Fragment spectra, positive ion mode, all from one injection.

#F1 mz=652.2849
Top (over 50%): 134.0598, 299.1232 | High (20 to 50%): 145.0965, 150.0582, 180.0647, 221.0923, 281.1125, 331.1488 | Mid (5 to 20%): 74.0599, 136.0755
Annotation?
Candidate ion formulas, none certain: C34H42N3O10+ 0.12. Small ions: 145.0965 C6H13N2O2+, 136.0755 C8H10NO+, 74.0599 C3H8NO+. tR 3.3 min.

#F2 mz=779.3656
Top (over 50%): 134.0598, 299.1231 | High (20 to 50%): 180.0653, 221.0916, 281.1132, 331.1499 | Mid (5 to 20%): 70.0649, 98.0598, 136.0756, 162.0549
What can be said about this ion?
Small ions: 136.0756 C8H10NO+, 98.0598 C5H8NO+, 70.0649 C4H8N+. tR 3.7 min.

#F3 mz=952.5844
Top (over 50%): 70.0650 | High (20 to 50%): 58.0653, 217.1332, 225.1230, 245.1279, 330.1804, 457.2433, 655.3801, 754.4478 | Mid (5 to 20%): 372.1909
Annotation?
Small ions: 70.0650 C4H8N+, 58.0653 C3H8N+. tR 6.8 min.

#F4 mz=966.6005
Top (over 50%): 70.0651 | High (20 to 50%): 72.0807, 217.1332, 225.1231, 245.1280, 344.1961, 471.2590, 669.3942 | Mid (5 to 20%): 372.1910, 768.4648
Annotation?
Small ions: 72.0807 C4H10N+, 70.0651 C4H8N+. tR 7.0 min.

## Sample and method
Organism: Mus musculus
Mass spectrometer: Q Exactive
Genotype: heterozygous Baat knockout
Material: feces
Extract: 70% methanol
Data set: BAAT knockout mouse metabolome
